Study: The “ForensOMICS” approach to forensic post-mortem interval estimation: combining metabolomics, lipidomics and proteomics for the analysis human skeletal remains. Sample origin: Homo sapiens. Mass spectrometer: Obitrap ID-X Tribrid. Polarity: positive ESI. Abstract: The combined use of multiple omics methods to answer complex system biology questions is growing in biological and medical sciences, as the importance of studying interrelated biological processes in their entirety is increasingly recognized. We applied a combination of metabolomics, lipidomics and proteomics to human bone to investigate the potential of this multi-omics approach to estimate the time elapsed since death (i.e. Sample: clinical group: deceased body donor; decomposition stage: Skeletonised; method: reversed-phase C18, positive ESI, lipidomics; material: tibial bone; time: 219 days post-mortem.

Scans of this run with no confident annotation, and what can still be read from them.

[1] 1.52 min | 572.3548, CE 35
73.028   15.43 C3H5O2+, 73.065   6.21 C4H9O+, 82.897   6.21, 85.101   10.02 C6H13+, 87.044   15.55 C4H7O2+, 89.059   100.00, 90.063   15.45, 102.067   9.41, 117.091   9.08 C6H13O2+, 133.086   77.15, 134.089   10.74, 177.112   27.10, 219.845   5.97, 221.138   9.50, 304.134   5.62, 317.390   5.90, 368.821   6.40, 372.231   7.21, 572.361   10.98 C33H50NO7+ (precursor)
What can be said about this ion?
Best ion formula, uncertain: C33H50NO7+. This spectrum alone may not be enough to confirm it. Estimated probability 0.55. The spectrum may be mixed.

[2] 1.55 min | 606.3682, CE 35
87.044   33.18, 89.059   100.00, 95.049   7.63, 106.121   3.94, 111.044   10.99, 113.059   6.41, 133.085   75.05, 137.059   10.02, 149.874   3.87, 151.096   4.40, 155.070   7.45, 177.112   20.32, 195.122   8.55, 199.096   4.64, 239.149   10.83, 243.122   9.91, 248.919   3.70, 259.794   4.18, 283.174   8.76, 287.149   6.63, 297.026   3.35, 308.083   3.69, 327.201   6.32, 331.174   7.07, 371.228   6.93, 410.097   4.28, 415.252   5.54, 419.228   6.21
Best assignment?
Likely multiply charged ion. Another ion of the same compound would help confirm this. Estimated probability 0.90.

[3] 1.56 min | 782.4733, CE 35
87.044   20.32 C4H7O2+, 89.059   74.22 C4H9O2+, 124.065   14.64, 133.085   100.00, 135.036   15.33, 137.175   14.36, 177.112   25.56 C8H17O4+, 223.941   18.44, 226.275   18.33, 338.073   23.01, 342.121   22.41, 371.227   24.41 C16H35O9+, 492.770   21.42, 585.174   24.84
What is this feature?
Best ion formula, uncertain: C34H72NO18+. Estimated probability 0.51.

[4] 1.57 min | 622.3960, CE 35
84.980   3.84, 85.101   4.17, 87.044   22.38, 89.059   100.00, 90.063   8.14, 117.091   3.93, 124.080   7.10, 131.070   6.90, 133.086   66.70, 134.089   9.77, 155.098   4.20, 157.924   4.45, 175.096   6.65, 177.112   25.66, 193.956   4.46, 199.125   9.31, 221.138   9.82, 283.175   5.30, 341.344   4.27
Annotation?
Low-mass fragments fit 131.070 C6H11O3+, 89.059 C4H9O2+, 87.044 C4H7O2+. Possible markers: 89.059 (polyethylene glycol unit). Tentative formulas, best first: C34H56NO9+ (69% of fragment height). The spectrum may be mixed.

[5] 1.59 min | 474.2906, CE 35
73.028   21.84 C3H5O2+, 87.044   28.44 C4H7O2+, 89.059   100.00 C4H9O2+, 111.044   12.40 C6H7O2+, 133.086   71.58, 177.112   18.21 C8H17O4+, 367.707   11.83
What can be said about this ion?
Likely formula C20H40O11 ([M+NH4]+, ion C20H44NO11+). Estimated probability 0.87.
Candidates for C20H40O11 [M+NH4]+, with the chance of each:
  O=C(O)CCCOCCOCCOCCOCCOCCOCCOCCOCCO (in silico): 7%
  COC(=O)CCOCCOCCOCCOCCOCCOCCOCCOCCO: 6%
  something else: 87%

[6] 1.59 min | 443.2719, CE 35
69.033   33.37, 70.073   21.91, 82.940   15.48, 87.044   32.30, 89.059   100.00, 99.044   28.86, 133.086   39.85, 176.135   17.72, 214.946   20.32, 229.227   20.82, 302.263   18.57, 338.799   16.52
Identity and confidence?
Low-mass fragments fit 99.044 C5H7O2+, 89.059 C4H9O2+, 87.044 C4H7O2+, 69.033 C4H5O+. Possible markers: 89.059 (polyethylene glycol unit).

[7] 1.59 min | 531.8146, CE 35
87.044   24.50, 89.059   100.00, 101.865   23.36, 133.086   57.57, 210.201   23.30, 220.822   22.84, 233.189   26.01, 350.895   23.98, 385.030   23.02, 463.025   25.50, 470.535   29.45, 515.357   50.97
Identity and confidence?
Low-mass fragments fit 89.059 C4H9O2+, 87.044 C4H7O2+. Possible markers: 89.059 (polyethylene glycol unit). The spectrum may be mixed.

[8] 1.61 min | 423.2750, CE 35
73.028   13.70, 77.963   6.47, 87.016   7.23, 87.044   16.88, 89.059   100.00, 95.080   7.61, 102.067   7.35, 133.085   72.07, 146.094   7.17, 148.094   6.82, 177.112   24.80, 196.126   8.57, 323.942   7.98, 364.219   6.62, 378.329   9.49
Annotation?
Low-mass fragments fit 89.059 C4H9O2+, 87.044 C4H7O2+, 73.028 C3H5O2+. Possible markers: 89.059 (polyethylene glycol unit).

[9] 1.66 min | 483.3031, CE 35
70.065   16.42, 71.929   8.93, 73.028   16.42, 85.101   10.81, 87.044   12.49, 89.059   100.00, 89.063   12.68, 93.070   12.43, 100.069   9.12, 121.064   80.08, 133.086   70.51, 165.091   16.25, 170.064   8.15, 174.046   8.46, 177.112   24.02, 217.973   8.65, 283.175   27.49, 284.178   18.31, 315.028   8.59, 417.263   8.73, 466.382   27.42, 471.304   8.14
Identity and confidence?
Low-mass fragments fit 165.091 C10H13O2+, 121.064 C8H9O+, 93.070 C7H9+, 89.059 C4H9O2+, 87.044 C4H7O2+, 85.101 C6H13+, 73.028 C3H5O2+, 70.065 C4H8N+. Possible markers: 89.059 (polyethylene glycol unit), 70.065 (proline immonium). The spectrum may be mixed.

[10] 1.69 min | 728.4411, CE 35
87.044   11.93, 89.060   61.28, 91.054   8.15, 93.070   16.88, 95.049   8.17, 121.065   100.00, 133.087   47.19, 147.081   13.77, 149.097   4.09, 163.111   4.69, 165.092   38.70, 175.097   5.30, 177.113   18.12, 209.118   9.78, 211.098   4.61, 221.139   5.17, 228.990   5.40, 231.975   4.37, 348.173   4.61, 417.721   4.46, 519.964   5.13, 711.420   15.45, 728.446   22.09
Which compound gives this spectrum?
Low-mass fragments fit 91.054 C7H7+, 87.044 C4H7O2+.

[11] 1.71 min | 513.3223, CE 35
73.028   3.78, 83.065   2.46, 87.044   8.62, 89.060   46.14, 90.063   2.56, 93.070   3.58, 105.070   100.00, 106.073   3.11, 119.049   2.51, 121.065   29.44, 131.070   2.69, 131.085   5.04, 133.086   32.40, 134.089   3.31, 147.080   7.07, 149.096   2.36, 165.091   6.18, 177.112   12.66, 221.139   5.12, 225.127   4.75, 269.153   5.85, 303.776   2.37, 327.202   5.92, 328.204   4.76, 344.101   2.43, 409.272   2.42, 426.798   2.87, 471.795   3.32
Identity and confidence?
Likely multiply charged ion. Another ion of the same compound would help confirm this. Estimated probability 0.90.

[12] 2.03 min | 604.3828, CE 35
86.045   18.21, 121.065   27.05 C8H9O+, 133.085   24.18, 174.009   19.73, 177.127   100.00 C12H17O+, 207.100   44.38 C12H15O3+, 249.049   25.59, 263.164   52.73 C16H23O3+
What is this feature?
Tentatively Cc1cc(CCC(=O)OCCOCCOCCOC(=O)CCc2cc(C)c(O)c(C(C)(C)C)c2)cc(C(C)(C)C)c1O (C34H50O8, [M+NH4]+). Class: Benzene and substituted derivatives. Estimated probability 0.54.
Candidates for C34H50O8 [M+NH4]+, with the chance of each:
  Cc1cc(CCC(=O)OCCOCCOCCOC(=O)CCc2cc(C)c(O)c(C(C)(C)C)c2)cc(C(C)(C)C)c1O: 54%
  CCCCc1cc(CCC(=O)OCCOCCOCCOC(=O)CCc2cc(C)c(O)c(CCCC)c2)cc(C)c1O: 5%
  CCC(C)c1cc(CCC(=O)OCCOCCOCCOC(=O)CCc2cc(C)c(O)c(C(C)CC)c2)cc(C)c1O: 3%
  something else: 38%

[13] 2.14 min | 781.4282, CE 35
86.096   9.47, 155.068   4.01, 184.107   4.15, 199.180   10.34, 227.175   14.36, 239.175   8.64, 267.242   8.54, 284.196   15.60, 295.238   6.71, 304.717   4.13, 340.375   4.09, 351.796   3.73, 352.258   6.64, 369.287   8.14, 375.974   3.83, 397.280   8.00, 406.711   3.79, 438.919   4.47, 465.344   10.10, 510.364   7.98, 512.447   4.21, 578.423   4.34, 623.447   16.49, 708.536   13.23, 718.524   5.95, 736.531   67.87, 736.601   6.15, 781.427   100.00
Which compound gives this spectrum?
Low-mass fragments fit 86.096 C5H12N+.

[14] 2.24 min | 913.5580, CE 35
117.065   4.30 C4H9N2O2+, 121.101   2.87, 129.066   2.64, 139.122   8.05 C8H15N2+, 145.060   11.94 C5H9N2O3+, 147.076   9.99 C5H11N2O3+, 179.117   2.30, 208.096   3.82, 218.113   2.95, 291.129   5.86, 305.248   4.61, 315.232   2.84, 385.184   3.97, 403.193   39.04 C15H27N6O7+, 416.316   3.22, 444.312   8.10, 472.215   2.87, 528.379   4.67 C31H50N3O4+, 556.373   17.69 C32H50N3O5+, 614.122   2.29, 632.615   2.73, 645.423   2.47, 671.402   2.39, 699.397   2.41, 828.484   13.81 C42H66N7O10+, 846.495   100.00 C42H68N7O11+, 860.512   8.47 C43H70N7O11+, 878.518   3.50
Best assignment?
Likely formula C43H73N7O13 ([M+NH4]+, ion C43H77N8O13+). Estimated probability 0.78.
Candidates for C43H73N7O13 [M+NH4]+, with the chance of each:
  Verucopeptin, CCC(C)CC(C)CC(C)C=C(C)C1OC(O)(C(C)(O)C(=O)NC2C(=O)N3NCCCC3C(=O)N(O)CC(=O)N(C)CC(=O)NCC(=O)N(C)CC(=O)OC2C(C)C)CCC1OC: 44%
  CCC(C)CC(C)CC(C)C=C(C)C(O)C(CCC(=O)C(C)(O)C(=O)N1C(=O)CN(C)C(=O)CNC(=O)CN(C)C(=O)CN(O)C(=O)C2CCCNN2C(=O)C1C(O)C(C)C)OC: 4%
  something else: 52%

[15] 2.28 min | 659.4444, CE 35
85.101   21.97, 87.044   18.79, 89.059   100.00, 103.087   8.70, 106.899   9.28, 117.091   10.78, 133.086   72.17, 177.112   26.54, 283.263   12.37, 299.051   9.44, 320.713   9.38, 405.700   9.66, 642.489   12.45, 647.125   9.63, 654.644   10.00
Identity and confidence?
Low-mass fragments fit 117.091 C6H13O2+, 103.087 C4H11N2O+, 89.059 C4H9O2+, 87.044 C4H7O2+, 85.101 C6H13+. Possible markers: 89.059 (polyethylene glycol unit). Tentative formulas, best first: C34H63N2O10+ (71% of fragment height).
